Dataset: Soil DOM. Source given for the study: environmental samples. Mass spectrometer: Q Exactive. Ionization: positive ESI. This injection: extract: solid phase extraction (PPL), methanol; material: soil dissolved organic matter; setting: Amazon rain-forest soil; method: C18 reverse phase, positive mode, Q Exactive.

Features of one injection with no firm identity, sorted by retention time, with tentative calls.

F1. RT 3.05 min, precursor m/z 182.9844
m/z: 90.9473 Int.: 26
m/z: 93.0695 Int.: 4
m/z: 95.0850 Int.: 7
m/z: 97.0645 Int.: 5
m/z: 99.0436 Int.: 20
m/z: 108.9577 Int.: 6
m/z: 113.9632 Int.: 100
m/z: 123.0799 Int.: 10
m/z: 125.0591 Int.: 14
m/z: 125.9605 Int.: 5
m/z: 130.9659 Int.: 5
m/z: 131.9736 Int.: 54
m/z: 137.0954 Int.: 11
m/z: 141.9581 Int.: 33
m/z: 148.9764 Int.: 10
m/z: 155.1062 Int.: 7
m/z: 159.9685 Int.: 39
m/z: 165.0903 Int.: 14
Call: Probably not a sample metabolite as such: iron adduct ion, FeC5H7N2O2+. This scan alone may not settle the call.

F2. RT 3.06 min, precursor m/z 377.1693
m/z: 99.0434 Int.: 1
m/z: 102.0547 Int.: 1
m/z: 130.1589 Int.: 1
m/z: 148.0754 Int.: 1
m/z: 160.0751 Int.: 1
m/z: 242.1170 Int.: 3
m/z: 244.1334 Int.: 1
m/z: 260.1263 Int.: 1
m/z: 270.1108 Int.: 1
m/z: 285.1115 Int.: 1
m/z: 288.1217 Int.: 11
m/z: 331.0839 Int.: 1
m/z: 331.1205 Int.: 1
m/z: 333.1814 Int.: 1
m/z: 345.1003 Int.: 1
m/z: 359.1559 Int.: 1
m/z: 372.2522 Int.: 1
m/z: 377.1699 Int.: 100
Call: Tentative composition C19H25N2O6+.
Peak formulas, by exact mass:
  99.0434 C5H7O2+
  102.0547 C4H8NO2+
  148.0754 C9H10NO+
  160.0751 C10H10NO+
  242.1170 C15H16NO2+
  260.1263 C15H18NO3+
  270.1108 C16H16NO3+
  285.1115 C17H17O4+ (loss of C2H8N2O2)
  288.1217 C16H18NO4+ (loss of C3H7NO2)
  377.1699 precursor

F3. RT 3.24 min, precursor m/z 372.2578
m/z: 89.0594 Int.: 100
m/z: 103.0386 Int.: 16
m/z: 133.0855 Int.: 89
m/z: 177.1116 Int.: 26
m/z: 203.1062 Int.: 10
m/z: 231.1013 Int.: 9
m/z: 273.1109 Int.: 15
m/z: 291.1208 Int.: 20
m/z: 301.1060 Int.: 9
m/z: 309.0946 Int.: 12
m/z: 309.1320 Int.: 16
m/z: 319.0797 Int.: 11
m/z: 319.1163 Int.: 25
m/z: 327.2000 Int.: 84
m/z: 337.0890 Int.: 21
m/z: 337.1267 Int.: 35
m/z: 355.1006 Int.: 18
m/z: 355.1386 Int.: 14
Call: Ion C16H38NO8+, likely [M+NH4]+ of C16H34O8; structure open. This scan alone may not settle the call.
Peak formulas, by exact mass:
  89.0594 C4H9O2+
  103.0386 C4H7O3+
  133.0855 C6H13O3+
  177.1116 C8H17O4+
  203.1062 C13H15O2+
  327.2000 C14H31O8+ (loss of C2H7N)

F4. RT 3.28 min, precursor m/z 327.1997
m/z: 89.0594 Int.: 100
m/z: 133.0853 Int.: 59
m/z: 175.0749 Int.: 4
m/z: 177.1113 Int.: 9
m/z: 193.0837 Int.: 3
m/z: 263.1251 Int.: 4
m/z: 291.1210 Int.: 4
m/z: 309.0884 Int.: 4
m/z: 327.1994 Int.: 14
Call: [M+H]+ of C14H30O8; a weak lead is heptaethylene glycol, OCCOCCOCCOCCOCCOCCOCCO or something close to it.
Peak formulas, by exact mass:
  89.0594 C4H9O2+
  133.0853 C6H13O3+
  175.0749 C11H11O2+
  177.1113 C8H17O4+
  327.1994 precursor
Chance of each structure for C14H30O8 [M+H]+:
  heptaethylene glycol, OCCOCCOCCOCCOCCOCCOCCO 0.14
  other 0.86

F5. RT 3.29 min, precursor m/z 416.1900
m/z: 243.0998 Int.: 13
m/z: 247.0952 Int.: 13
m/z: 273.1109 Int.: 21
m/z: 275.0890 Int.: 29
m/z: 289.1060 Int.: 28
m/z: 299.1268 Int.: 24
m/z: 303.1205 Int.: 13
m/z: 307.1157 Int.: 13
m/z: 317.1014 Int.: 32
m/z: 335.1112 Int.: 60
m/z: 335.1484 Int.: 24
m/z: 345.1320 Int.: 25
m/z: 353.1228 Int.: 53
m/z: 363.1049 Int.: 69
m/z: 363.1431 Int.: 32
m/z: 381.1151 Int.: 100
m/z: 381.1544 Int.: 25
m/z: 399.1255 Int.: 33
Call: Ion C19H30NO9+, likely [M+NH4]+ of C19H26O9; structure open.
Peak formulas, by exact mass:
  273.1109 C16H17O4+
  289.1060 C16H17O5+
  299.1268 C18H19O4+
  303.1205 C17H19O5+
  307.1157 C16H19O6+
  317.1014 C17H17O6+ (loss of C2H13NO3)
  335.1112 C17H19O7+ (loss of C2H11NO2)
  335.1484 C18H23O6+ (loss of CH7NO3)
  345.1320 C19H21O6+ (loss of H9NO3)
  353.1228 C17H21O8+ (loss of C2H9NO)
  363.1431 C19H23O7+ (loss of 2 H2O + NH3)
  381.1544 C19H25O8+ (loss of H2O + NH3)

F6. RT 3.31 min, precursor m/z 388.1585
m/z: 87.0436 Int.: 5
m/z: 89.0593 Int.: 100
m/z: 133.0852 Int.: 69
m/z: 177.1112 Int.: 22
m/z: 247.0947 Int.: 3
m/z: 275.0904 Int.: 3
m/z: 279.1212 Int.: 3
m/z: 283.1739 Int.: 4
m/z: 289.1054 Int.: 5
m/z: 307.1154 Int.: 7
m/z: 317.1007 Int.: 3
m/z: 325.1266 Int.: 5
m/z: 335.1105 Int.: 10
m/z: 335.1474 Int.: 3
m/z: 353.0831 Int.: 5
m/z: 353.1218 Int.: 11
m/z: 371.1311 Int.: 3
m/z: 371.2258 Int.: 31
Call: Ion C17H26NO9+, likely [M+NH4]+ of C17H22O9; structure open.
Peak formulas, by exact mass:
  87.0436 C4H7O2+
  89.0593 C4H9O2+
  133.0852 C6H13O3+
  177.1112 C8H17O4+
  289.1054 C16H17O5+ (loss of CH9NO4)
  307.1154 C16H19O6+ (loss of CH7NO3)
  325.1266 C16H21O7+ (loss of CH5NO2)
  335.1105 C17H19O7+ (loss of 2 H2O + NH3)
  353.1218 C17H21O8+ (loss of H2O + NH3)

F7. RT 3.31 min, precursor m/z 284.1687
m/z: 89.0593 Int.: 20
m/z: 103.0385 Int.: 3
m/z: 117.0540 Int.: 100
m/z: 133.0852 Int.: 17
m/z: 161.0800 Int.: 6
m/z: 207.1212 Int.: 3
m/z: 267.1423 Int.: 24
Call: Tentatively COC(=O)COCCOCCOCCOCCO (C11H22O7, [M+NH4]+). Likely class: Carboxylic acids and derivatives.
Peak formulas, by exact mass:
  89.0593 C4H9O2+
  117.0540 C5H9O3+
  133.0852 C6H13O3+
  267.1423 C11H23O7+ (loss of NH3)
Chance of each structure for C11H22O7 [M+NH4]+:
  COC(=O)COCCOCCOCCOCCO 0.69
  other 0.31

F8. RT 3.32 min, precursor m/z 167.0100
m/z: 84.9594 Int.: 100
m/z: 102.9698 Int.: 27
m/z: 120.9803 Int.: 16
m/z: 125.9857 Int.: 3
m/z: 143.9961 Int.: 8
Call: Probably not a sample metabolite as such: calcium adduct ion, CaC3H8N2O2Na+.
